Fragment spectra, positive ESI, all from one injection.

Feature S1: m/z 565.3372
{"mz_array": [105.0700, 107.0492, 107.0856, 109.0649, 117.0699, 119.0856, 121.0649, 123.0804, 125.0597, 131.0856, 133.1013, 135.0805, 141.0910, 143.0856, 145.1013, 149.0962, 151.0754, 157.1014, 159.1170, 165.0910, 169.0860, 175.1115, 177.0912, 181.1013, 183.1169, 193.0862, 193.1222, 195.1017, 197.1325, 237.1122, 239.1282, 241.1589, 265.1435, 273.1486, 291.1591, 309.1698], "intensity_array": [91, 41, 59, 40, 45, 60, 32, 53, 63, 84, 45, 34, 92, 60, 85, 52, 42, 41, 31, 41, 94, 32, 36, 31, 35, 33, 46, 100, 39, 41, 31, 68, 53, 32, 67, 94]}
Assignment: Best ion formula, uncertain: C31H49O9+. Estimated probability 0.81. Retention time: 4.5 min.

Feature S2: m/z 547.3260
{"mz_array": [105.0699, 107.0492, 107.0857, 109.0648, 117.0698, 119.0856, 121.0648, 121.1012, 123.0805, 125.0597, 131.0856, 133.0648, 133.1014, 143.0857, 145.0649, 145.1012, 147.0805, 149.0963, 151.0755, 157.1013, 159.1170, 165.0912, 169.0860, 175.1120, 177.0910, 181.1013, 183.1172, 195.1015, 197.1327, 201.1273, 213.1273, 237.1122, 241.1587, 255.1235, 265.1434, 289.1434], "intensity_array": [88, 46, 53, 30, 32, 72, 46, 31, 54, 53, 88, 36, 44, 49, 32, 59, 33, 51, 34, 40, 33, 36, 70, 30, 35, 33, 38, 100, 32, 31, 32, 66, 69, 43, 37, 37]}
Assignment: Best ion formula, uncertain: C31H47O8+. Estimated probability 0.81. Retention time: 4.5 min.

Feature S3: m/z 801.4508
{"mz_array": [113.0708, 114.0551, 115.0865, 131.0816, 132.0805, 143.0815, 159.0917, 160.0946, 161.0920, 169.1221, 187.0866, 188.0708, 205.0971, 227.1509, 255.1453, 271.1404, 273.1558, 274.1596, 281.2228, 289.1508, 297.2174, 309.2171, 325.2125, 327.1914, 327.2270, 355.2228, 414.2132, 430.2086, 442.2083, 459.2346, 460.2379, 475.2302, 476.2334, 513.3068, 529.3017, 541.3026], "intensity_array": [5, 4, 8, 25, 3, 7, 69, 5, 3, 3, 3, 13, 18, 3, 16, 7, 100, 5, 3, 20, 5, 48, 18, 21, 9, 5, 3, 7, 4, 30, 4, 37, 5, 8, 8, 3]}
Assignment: Fragments with one fitting formula: 159.0917 C10H11N2+, 131.0816 C5H11N2O2+, 115.0865 C5H11N2O+. Commonly read as 159.0917 (tryptophan immonium), though other structures fit. No confident formula. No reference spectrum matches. Retention time: 4.5 min.

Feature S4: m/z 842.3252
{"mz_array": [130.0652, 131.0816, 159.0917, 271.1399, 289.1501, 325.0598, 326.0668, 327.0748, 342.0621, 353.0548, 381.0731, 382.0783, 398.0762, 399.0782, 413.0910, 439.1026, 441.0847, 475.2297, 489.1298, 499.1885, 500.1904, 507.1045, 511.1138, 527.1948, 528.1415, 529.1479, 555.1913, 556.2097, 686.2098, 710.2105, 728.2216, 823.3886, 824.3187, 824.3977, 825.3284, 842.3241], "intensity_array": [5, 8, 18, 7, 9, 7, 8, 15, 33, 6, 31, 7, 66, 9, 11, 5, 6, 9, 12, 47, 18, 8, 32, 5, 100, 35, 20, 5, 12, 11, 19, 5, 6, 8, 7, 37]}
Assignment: Fragments with one fitting formula: 159.0917 C10H11N2+, 131.0816 C5H11N2O2+. Commonly read as 159.0917 (tryptophan immonium), though other structures fit. No confident formula. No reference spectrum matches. Retention time: 4.6 min.

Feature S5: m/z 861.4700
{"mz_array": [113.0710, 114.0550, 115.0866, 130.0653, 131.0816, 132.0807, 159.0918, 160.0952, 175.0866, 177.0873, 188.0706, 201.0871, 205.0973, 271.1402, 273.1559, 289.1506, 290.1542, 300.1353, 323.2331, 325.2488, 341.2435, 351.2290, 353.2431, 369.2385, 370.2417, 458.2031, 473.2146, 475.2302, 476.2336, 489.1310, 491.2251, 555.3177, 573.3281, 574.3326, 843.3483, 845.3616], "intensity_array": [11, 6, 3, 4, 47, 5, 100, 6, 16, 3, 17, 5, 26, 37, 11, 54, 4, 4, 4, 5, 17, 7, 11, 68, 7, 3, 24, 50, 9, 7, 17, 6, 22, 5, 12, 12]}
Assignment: Fragments with one fitting formula: 159.0918 C10H11N2+, 131.0816 C5H11N2O2+, 113.0710 C5H9N2O+. Commonly read as 159.0918 (tryptophan immonium), though other structures fit. No confident formula. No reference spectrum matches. Retention time: 4.6 min.

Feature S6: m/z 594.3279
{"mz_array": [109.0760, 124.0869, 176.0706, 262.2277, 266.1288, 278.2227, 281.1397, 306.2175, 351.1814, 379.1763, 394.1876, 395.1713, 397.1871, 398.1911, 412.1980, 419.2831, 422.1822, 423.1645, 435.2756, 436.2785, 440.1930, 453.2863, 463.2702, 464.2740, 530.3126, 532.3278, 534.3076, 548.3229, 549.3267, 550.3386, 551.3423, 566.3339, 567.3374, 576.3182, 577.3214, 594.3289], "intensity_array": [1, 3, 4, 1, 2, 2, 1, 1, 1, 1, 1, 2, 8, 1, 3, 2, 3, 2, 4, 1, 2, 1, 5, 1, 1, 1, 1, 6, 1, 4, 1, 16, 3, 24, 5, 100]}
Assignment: Losses from the precursor: H2O to 576.3182, CO to 566.3339, CO2 to 550.3386, CH2O2 to 548.3229. Ranked ion formulas (unconfirmed): C31H48NO10+ 0.89. The first would be C31H47NO10 as [M+H]+. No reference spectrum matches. Retention time: 4.6 min.

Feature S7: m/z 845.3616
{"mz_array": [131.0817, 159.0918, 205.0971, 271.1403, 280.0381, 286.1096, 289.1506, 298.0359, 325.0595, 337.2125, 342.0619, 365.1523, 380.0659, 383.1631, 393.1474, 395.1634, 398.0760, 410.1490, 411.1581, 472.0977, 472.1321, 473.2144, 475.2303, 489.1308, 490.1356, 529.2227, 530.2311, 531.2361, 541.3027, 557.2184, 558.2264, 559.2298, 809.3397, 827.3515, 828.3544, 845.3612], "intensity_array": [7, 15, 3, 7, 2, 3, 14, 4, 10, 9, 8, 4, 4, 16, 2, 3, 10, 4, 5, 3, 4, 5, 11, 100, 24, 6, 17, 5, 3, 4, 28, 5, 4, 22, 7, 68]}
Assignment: Losses from the precursor: H2O to 827.3515. Fragments with one fitting formula: 159.0918 C10H11N2+, 131.0817 C5H11N2O2+. No confident formula. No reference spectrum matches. Retention time: 4.6 min.

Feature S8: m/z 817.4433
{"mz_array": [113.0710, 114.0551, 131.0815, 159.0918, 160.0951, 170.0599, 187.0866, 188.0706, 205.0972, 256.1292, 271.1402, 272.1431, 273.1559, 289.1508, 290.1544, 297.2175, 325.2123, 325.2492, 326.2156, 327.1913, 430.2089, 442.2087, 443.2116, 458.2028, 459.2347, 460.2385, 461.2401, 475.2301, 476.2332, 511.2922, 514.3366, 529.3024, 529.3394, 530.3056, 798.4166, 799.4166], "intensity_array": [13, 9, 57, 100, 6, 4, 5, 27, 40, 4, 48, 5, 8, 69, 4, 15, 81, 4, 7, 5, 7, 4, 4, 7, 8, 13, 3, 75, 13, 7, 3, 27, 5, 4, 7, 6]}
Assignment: Fragments with one fitting formula: 159.0918 C10H11N2+, 131.0815 C5H11N2O2+, 113.0710 C5H9N2O+. Commonly read as 159.0918 (tryptophan immonium), though other structures fit. No confident formula. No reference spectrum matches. Retention time: 4.6 min.

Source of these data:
Organism: Streptomyces sp.
Instrument: Q Exactive
Study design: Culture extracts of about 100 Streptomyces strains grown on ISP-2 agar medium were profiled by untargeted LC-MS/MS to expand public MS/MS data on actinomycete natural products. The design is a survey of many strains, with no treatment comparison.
Medium: ISP-2 agar
Material: culture extract
Time: 14 days
Extract: methanol
Method: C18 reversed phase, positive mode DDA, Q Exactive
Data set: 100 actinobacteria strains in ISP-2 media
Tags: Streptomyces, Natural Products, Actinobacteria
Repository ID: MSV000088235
